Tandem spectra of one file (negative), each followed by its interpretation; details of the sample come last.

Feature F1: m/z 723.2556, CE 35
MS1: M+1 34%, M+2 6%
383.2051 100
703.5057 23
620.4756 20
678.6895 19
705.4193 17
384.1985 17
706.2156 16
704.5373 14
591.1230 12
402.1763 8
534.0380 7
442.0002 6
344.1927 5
Ranked ion formulas (unconfirmed): C40H39N2O11- 0.18. Retention 20.8 min.

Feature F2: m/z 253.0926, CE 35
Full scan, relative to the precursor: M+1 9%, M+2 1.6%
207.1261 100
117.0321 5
Best ion formula, uncertain: C9H17O8-. Much of the strong signal is not assigned to this ion. Retention 22.6 min.

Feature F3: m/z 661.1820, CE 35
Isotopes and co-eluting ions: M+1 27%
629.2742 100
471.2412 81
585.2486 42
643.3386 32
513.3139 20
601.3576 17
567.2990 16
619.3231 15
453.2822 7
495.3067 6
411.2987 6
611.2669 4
Best ion formula, uncertain: C24H37O21-. This ion alone may not settle the call. Much of the strong signal is not assigned to this ion. Retention 20.6 min.

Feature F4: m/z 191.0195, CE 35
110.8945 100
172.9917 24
Best ion formula, uncertain: C6H7O7-. A better scan would help confirm this. Much of the strong signal is not assigned to this ion. The spectrum may be mixed. Retention 20.1 min.

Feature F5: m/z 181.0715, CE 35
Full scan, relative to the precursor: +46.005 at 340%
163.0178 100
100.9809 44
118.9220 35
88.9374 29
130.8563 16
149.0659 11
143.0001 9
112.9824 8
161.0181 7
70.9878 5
Best ion formula, uncertain: C6H13O6-. A better scan would help confirm this. Much of the strong signal is not assigned to this ion. Retention 20.5 min.

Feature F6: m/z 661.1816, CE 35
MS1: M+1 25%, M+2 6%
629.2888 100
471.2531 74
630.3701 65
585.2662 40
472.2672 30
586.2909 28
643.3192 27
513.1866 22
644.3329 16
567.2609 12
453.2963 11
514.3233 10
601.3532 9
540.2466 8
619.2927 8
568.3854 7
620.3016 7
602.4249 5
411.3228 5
Best ion formula, uncertain: C24H37O21-. This ion alone may not settle the call. Much of the strong signal is not assigned to this ion. Retention 20.4 min.

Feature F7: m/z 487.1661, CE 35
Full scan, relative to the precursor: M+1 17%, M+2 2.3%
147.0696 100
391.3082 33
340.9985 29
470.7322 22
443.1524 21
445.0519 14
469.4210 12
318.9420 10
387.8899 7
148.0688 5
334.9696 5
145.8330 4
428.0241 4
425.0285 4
Best ion formula, uncertain: C18H31O15-. Much of the strong signal is not assigned to this ion. Retention 22.2 min.

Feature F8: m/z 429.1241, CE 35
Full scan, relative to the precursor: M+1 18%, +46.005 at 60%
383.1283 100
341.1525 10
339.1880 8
Ranked ion formulas (unconfirmed): C19H27O7P2- 0.56. The first would be C19H28O7P2 as [M-H]-. Retention 20.4 min.

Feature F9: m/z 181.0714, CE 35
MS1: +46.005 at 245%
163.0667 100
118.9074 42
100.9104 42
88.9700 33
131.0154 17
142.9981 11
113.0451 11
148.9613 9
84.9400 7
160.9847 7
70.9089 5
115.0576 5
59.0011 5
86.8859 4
Best ion formula, uncertain: C6H13O6-. Much of the strong signal is not assigned to this ion. Retention 21.8 min.

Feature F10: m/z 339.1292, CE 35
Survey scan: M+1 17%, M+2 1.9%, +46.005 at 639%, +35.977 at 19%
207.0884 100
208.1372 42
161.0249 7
Best ion formula, uncertain: C13H23O10-. A better scan would help confirm this. Retention 23.0 min.
Assigned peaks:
- 161.0249 = C9H5O3-
- 207.0884 = C8H15O6-

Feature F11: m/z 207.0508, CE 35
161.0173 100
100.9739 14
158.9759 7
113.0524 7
Best ion formula, uncertain: C7H11O7-. This ion alone may not settle the call. Much of the strong signal is not assigned to this ion. The spectrum may be mixed. Retention 22.7 min.

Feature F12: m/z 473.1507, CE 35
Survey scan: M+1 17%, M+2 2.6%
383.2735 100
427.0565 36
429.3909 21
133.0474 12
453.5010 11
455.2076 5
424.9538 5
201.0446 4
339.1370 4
Best ion formula, uncertain: C17H29O15-. Much of the strong signal is not assigned to this ion. Retention 21.0 min.

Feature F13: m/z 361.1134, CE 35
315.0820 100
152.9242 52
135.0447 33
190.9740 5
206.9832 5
Best ion formula, uncertain: C15H21O10-. A better scan would help confirm this. Much of the strong signal is not assigned to this ion. Retention 21.8 min.

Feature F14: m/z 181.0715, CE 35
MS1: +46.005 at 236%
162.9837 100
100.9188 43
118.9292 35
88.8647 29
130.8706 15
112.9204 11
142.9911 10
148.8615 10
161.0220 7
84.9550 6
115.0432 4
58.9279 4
Best ion formula, uncertain: C6H13O6-. Much of the strong signal is not assigned to this ion. Retention 22.4 min.

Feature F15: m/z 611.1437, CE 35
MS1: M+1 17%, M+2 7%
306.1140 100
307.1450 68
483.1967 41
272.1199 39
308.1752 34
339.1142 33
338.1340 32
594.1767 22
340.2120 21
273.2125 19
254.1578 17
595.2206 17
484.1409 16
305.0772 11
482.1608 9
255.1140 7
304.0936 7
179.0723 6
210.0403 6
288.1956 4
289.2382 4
Best ion formula, uncertain: C20H31N6O12S2-. Retention 20.7 min.
Assigned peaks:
- 210.0403 = C9H8NO5-
- 254.1578 = C14H24NOS-
- 308.1752 = C11H26N5O3S-
- 339.1142 = C14H19N4O4S-

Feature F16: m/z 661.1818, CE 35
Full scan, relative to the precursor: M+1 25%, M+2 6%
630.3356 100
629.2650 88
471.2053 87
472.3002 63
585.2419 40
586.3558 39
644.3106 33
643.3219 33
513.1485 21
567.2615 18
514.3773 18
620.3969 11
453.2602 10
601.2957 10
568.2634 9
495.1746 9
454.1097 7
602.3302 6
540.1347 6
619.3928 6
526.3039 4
Best ion formula, uncertain: C24H37O21-. This ion alone may not settle the call. Much of the strong signal is not assigned to this ion. Retention 20.5 min.

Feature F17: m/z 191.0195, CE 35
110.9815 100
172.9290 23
Likely inorganic or metal-containing ion. The spectrum may be mixed. Retention 20.7 min.

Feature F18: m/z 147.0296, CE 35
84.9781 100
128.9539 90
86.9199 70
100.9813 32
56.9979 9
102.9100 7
Best ion formula, uncertain: C5H7O5-. Much of the strong signal is not assigned to this ion. Retention 22.2 min.

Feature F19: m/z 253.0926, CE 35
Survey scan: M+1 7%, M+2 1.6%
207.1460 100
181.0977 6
Best ion formula, uncertain: C9H17O8-. Much of the strong signal is not assigned to this ion. Retention 20.3 min.

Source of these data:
Listed for the study as a whole: Petroselinum crispum, blank sample
Instrument: LTQ-FT (Thermo Fisher Scientific)
Sample: treatment: cultivation shelf grown; tissue: shoot; organism: Petroselinum crispum; cultivar: Paramount
Data set: LC-MS analysis of parsley
